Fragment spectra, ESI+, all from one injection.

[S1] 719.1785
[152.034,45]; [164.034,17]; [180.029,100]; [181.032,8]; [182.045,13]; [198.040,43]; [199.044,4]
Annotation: Tentative composition C28H35N2O20+. (p = 0.58). RT 51 s.
Candidates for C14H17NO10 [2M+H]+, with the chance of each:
- TRIBOA-glucoside, O=C1C(OC2OC(CO)C(O)C(O)C2O)Oc2cc(O)ccc2N1O (0.30)
- other (0.70)
Peak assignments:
- m/z 152.034 C7H6NO3+
- m/z 164.034 C8H6NO3+
- m/z 180.029 C8H6NO4+
- m/z 182.045 C8H8NO4+
- m/z 198.040 C8H8NO5+

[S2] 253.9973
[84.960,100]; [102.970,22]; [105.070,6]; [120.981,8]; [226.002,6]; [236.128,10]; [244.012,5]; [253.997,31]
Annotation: Likely metal adduct ion. This scan alone may not settle the call. (p = 0.81). RT 52 s.

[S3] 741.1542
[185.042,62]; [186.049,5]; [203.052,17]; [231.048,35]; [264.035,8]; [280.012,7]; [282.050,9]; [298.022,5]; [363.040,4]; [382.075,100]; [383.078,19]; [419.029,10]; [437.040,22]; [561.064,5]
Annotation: Tentative composition C28H34N2NaO20+. Another ion of the same compound would help confirm this. (p = 0.61). RT 53 s.
Peak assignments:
- m/z 185.042 C6H10NaO5+
- m/z 203.052 C6H12NaO6+
- m/z 231.048 C7H12NaO7+
- m/z 264.035 C8H10NO9+

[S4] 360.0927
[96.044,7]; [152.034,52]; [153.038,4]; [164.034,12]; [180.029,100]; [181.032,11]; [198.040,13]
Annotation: [M+H]+ of C14H17NO10; a weak lead is TRIBOA-glucoside, O=C1C(OC2OC(CO)C(O)C(O)C2O)Oc2cc(O)ccc2N1O or something close to it. (p = 0.54). RT 54 s.
Candidates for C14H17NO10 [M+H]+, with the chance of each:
- TRIBOA-glucoside, O=C1C(OC2OC(CO)C(O)C(O)C2O)Oc2cc(O)ccc2N1O (0.54)
- other (0.46)
Peak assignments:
- m/z 96.044 C5H6NO+
- m/z 152.034 C7H6NO3+
- m/z 164.034 C8H6NO3+
- m/z 180.029 C8H6NO4+
- m/z 198.040 C8H8NO5+

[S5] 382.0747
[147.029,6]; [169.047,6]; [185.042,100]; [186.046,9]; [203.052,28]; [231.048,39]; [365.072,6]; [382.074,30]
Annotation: C14H17NNaO10+; most likely C14H17NO10 as [M+Na]+. No structure assigned. Another ion of the same compound would help confirm this. (p = 0.82). RT 54 s.
Peak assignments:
- m/z 147.029 C5H7O5+
- m/z 169.047 C6H10NaO4+
- m/z 185.042 C6H10NaO5+
- m/z 203.052 C6H12NaO6+
- m/z 231.048 C7H12NaO7+
- m/z 382.074 C14H17NNaO10+ precursor

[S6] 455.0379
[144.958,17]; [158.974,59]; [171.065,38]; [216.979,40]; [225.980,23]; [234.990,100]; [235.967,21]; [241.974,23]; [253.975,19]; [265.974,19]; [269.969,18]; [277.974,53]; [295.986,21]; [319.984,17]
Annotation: Likely inorganic or metal-containing ion. (p = 0.80). RT 54 s.

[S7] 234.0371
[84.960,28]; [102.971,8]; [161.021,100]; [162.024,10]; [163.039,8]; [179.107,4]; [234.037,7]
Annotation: [M+Na]+ of C9H9NO5, probably DIMBOA, COc1ccc2c(c1)OC(O)C(=O)N2O. Likely class: Benzoxazines. Another ion of the same compound would help confirm this. (p = 0.73). RT 55 s.
Peak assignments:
- m/z 161.021 C7H6NaO3+ loss of C2H3NO2
- m/z 163.039 C9H7O3+ loss of H2NNaO2
- m/z 234.037 C9H9NNaO5+ precursor

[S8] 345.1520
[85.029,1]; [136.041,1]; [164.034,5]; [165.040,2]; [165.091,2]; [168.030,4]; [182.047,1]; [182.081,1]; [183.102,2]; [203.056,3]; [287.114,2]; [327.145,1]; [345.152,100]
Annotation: Tentative composition C14H26NaO8+. RT 55 s.

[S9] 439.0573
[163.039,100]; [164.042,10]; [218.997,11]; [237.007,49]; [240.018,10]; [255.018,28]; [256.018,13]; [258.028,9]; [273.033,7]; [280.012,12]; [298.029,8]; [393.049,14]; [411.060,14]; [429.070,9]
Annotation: Reads as calcium adduct ion (CaC17H19O11+). This scan alone may not settle the call. (p = 0.61). RT 56 s.

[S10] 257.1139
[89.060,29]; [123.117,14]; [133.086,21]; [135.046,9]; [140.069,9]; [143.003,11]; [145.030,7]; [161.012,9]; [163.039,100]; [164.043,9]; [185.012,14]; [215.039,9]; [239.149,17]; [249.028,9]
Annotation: Tentative composition C11H17N2O5+. (p = 0.76). RT 57 s.
Peak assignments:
- m/z 89.060 C4H9O2+
- m/z 123.117 C9H15+
- m/z 163.039 C9H7O3+ loss of C2H10N2O2

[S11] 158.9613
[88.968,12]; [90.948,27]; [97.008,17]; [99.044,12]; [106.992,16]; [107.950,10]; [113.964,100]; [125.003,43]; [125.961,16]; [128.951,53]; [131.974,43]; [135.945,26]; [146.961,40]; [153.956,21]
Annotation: Likely inorganic or metal-containing ion. (p = 0.80). RT 57 s.

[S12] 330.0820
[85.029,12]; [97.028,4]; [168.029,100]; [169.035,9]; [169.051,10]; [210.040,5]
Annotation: Tentative composition C13H16NO9+. (p = 0.65). RT 58 s.
Peak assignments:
- m/z 85.029 C4H5O2+
- m/z 97.028 C5H5O2+
- m/z 168.029 C7H6NO4+
- m/z 210.040 C9H8NO5+

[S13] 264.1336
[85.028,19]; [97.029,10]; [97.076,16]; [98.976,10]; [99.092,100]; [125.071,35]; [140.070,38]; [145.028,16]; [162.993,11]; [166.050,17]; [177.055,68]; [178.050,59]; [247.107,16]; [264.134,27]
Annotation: C13H18N3O3+; most likely C13H17N3O3 as [M+H]+. No structure assigned. (p = 0.83). RT 59 s.
Peak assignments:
- m/z 85.028 C4H5O2+
- m/z 97.029 C5H5O2+
- m/z 97.076 C5H9N2+
- m/z 99.092 C5H11N2+
- m/z 125.071 C6H9N2O+
- m/z 140.070 C7H10NO2+
- m/z 145.028 C9H5O2+
- m/z 166.050 C8H8NO3+ loss of C5H10N2
- m/z 177.055 C10H9O3+ loss of C3H9N3
- m/z 178.050 C9H8NO3+ loss of C4H10N2
- m/z 247.107 C13H15N2O3+ loss of NH3
- m/z 264.134 C13H18N3O3+ precursor

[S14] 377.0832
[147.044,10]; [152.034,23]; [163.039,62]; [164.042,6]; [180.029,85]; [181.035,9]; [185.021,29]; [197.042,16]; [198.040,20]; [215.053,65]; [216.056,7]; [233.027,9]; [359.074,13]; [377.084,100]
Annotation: Tentative composition C16H18NaO9+. (p = 0.83). RT 59 s.
Peak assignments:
- m/z 147.044 C9H7O2+
- m/z 163.039 C9H7O3+
- m/z 185.021 C9H6NaO3+
- m/z 197.042 C7H10NaO5+
- m/z 215.053 C7H12NaO6+
- m/z 233.027 C6H10NaO8+
- m/z 359.074 C16H16NaO8+ loss of H2O
- m/z 377.084 C16H18NaO9+ precursor

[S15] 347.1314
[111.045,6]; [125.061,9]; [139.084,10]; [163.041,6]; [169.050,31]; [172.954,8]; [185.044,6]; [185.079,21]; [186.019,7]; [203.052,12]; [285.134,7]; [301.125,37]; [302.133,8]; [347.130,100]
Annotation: C13H24NaO9+; most likely C13H24O9 as [M+Na]+. No structure assigned. This scan alone may not settle the call. (p = 0.92). RT 60 s.
Peak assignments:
- m/z 111.045 C6H7O2+
- m/z 169.050 C8H9O4+
- m/z 185.044 C8H9O5+
- m/z 185.079 C7H14NaO4+
- m/z 203.052 C6H12NaO6+
- m/z 301.125 C12H22NaO7+ loss of CH2O2
- m/z 347.130 C13H24NaO9+ precursor

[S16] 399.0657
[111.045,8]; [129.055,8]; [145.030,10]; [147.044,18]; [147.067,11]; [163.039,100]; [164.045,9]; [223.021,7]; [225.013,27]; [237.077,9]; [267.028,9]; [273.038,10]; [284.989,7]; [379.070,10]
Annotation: Small ions: 129.055 C6H9O3+. RT 61 s.

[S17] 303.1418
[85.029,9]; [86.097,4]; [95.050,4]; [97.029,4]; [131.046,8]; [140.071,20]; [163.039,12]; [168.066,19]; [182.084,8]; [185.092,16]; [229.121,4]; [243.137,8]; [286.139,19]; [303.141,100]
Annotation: Small ions: 140.071 C7H10NO2+, 97.029 C5H5O2+, 95.050 C6H7O+, 86.097 C5H12N+, 85.029 C4H5O2+. Commonly read as 86.097 (leucine or isoleucine immonium), though other structures fit. RT 63 s.

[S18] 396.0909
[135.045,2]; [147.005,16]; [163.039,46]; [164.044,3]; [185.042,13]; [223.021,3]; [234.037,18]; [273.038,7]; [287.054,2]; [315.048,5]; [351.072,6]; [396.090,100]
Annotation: Tentative composition C15H19NNaO10+. This scan alone may not settle the call. (p = 0.72). RT 65 s.
Candidates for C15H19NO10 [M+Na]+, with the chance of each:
- COC(=O)CC(C=CC(=O)O)=C(C#N)OC1OC(CO)C(O)C(O)C1O (0.18)
- DIMBOA + O-Hex, COc1ccc2c(c1)OC(OC1OC(CO)C(O)C(O)C1O)C(=O)N2O (0.10)
- other (0.72)
Peak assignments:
- m/z 147.005 C6H4NaO3+
- m/z 163.039 C9H7O3+
- m/z 185.042 C6H10NaO5+
- m/z 223.021 C8H8NaO6+
- m/z 234.037 C9H9NNaO5+
- m/z 273.038 C12H10NaO6+
- m/z 287.054 C13H12NaO6+
- m/z 396.090 C15H19NNaO10+ precursor

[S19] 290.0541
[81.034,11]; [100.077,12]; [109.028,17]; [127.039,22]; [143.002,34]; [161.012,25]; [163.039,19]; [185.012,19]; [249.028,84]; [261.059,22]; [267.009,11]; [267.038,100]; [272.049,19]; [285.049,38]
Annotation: Reads as calcium adduct ion (CaC10H15N2O4Na+). (p = 0.55). RT 65 s.

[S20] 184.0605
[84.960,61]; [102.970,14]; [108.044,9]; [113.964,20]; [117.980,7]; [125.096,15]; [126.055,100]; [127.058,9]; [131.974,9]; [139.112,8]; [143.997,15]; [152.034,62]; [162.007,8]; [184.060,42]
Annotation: C8H10NO4+; most likely C8H9NO4 as [M+H]+. No structure assigned. (p = 0.86). RT 66 s.
Peak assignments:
- m/z 108.044 C6H6NO+ loss of C2H4O3
- m/z 126.055 C6H8NO2+ loss of C2H2O2
- m/z 152.034 C7H6NO3+ loss of CH4O
- m/z 184.060 C8H10NO4+ precursor

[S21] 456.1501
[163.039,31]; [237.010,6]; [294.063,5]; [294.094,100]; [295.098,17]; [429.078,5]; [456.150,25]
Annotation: C18H27NNaO11+; most likely C18H27NO11 as [M+Na]+. No structure assigned. Another ion of the same compound would help confirm this. (p = 0.72). RT 66 s.
Peak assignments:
- m/z 163.039 C9H7O3+
- m/z 294.094 C12H17NNaO6+
- m/z 456.150 C18H27NNaO11+ precursor

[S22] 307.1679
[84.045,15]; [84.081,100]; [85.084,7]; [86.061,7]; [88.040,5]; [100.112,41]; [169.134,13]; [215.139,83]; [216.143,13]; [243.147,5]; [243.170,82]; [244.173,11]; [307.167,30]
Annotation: Formula candidates: C13H27N2O4S+ (81% of fragment height). If right, neutral C13H26N2O4S, [M+H]+. Assuming C13H27N2O4S+: peaks explained: 243.170 C12H23N2O3+, 215.139 C10H19N2O3+, 169.134 C9H17N2O+, 100.112 C6H14N+, 88.040 C3H6NO2+, 86.061 C4H8NO+, 84.081 C5H10N+, 84.045 C4H6NO+. RT 67 s.

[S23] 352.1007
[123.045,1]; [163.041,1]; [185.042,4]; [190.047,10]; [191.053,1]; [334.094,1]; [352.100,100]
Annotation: C14H19NNaO8+; most likely C14H19NO8 as [M+Na]+. No structure assigned. (p = 0.71). RT 68 s.
Candidates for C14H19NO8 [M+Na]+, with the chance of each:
- Lithospermoside, N#CC=C1C=CC(O)C(O)C1OC1OC(CO)C(O)C(O)C1O (0.10)
- other (0.90)
Peak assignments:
- m/z 185.042 C6H10NaO5+
- m/z 190.047 C8H9NNaO3+
- m/z 352.100 C14H19NNaO8+ precursor

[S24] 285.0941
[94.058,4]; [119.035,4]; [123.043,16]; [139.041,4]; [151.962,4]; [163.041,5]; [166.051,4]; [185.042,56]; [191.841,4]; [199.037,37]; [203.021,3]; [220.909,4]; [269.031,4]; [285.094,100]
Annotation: C11H18NaO7+; most likely C11H18O7 as [M+Na]+. No structure assigned. (p = 0.85). RT 68 s.
Peak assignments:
- m/z 123.043 C7H7O2+
- m/z 185.042 C6H10NaO5+
- m/z 285.094 C11H18NaO7+ precursor

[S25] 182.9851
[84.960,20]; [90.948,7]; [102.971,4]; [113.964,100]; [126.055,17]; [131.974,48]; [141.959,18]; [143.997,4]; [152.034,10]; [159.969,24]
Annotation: Likely inorganic or metal-containing ion. (p = 0.80). RT 69 s.

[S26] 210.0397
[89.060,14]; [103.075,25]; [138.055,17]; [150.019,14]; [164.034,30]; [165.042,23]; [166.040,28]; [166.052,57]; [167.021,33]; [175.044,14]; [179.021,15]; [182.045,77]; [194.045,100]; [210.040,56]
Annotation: Tentative composition C9H8NO5+. RT 69 s.

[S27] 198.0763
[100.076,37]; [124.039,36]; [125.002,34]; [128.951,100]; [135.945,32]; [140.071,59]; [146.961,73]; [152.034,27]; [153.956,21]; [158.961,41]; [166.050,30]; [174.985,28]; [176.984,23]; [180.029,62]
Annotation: Tentative composition C9H12NO4+. This scan alone may not settle the call. Some main peaks are unassigned, so the spectrum may be mixed. RT 70 s.

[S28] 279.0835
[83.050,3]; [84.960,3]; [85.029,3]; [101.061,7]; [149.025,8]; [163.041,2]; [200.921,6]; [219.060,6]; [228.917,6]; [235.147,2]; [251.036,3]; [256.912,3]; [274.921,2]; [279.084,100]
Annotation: Tentative composition C12H16NaO6+. Another ion of the same compound would help confirm this. RT 71 s.

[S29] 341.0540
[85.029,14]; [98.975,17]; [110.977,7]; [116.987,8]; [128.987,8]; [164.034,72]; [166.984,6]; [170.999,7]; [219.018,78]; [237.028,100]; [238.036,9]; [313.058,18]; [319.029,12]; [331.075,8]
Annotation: Formula candidates: C12H13N4O6S+ (86% of fragment height). Mass differences fit CO to 313.058. Small ions: 85.029 C4H5O2+. RT 72 s.

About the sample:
Sample origin: Zea mays with Bacillus subtilis
Mass spectrometer: Q-Exactive
Preparation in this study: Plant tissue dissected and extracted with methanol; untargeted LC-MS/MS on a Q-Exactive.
Treatment: Bacillus subtilis inoculation
Material: corn plant tissue
Extract: methanol
Data set: Corn-Bacillus Interaction V
MassIVE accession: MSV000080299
